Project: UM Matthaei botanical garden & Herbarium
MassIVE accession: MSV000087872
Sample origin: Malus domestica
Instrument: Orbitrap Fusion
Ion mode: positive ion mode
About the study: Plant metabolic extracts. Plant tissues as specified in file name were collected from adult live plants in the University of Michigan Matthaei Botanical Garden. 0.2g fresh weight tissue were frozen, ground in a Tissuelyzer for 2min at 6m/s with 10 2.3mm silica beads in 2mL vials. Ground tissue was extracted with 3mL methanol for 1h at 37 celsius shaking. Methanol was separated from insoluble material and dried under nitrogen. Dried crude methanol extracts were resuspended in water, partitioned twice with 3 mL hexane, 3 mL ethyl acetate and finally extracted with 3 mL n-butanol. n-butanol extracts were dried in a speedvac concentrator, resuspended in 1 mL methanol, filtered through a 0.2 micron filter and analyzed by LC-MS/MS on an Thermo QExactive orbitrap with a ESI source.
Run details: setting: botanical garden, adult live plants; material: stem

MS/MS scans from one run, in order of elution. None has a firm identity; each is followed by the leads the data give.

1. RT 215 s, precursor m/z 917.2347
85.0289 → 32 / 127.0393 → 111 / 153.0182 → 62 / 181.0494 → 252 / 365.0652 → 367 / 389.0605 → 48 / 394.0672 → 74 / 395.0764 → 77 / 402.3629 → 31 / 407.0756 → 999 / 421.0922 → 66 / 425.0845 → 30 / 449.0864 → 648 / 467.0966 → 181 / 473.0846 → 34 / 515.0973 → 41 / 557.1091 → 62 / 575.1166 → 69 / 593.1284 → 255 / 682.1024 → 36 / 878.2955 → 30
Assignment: Ion C42H45O23+, likely [M+H]+ of C42H44O23; structure open. (p = 0.77)

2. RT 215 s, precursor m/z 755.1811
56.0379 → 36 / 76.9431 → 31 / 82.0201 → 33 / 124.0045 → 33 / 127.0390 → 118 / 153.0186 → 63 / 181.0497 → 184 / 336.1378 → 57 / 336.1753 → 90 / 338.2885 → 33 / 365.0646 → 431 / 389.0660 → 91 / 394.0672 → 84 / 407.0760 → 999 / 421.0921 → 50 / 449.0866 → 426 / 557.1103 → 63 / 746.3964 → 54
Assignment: Ion C36H35O18+, likely [M+H]+ of C36H34O18; structure open. (p = 0.77)

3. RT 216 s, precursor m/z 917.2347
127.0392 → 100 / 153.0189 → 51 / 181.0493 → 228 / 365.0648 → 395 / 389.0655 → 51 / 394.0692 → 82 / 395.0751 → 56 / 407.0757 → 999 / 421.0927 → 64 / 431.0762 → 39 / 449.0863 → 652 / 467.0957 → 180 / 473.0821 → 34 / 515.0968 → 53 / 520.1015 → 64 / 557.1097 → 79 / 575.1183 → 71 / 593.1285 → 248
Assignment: Ion C42H45O23+, likely [M+H]+ of C42H44O23; structure open. (p = 0.77)

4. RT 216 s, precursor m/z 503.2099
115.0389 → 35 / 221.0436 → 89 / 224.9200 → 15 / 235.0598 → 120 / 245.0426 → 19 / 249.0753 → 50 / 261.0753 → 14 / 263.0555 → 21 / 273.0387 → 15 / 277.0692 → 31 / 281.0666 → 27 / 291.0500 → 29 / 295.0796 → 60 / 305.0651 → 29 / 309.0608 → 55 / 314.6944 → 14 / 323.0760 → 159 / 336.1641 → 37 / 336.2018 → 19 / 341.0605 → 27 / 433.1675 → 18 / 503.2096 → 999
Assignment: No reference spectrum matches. No formula scored well. Small ions: 115.0389 C5H7O3+.

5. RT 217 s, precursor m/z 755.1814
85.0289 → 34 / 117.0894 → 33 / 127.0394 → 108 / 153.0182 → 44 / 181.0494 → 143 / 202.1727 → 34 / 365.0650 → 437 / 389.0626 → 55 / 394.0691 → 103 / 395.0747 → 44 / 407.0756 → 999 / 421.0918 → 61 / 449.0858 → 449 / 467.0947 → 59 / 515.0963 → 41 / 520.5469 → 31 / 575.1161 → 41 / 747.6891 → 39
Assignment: Ion C36H35O18+, likely [M+H]+ of C36H34O18; structure open. Class: Flavonoids. (p = 0.78)

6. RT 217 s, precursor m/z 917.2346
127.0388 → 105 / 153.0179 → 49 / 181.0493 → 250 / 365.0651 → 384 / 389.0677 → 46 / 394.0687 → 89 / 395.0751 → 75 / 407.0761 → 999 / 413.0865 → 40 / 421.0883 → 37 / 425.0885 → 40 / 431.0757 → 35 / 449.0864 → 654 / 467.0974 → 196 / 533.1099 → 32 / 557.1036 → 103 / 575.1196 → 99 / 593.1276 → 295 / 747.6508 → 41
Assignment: Ion C42H45O23+, likely [M+H]+ of C42H44O23; structure open. (p = 0.77)

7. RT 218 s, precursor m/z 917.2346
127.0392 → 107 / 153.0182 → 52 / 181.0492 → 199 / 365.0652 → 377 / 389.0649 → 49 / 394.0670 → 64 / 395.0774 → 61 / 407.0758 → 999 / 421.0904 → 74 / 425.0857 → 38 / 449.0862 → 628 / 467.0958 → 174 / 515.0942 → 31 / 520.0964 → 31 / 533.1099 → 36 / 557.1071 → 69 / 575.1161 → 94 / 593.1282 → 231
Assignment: Ion C42H45O23+, likely [M+H]+ of C42H44O23; structure open. (p = 0.77)

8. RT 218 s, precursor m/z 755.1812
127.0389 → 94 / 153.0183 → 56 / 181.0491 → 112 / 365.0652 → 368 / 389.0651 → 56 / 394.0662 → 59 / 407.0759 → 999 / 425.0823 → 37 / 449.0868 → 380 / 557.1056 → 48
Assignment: Ion C36H35O18+, likely [M+H]+ of C36H34O18; structure open. (p = 0.78)
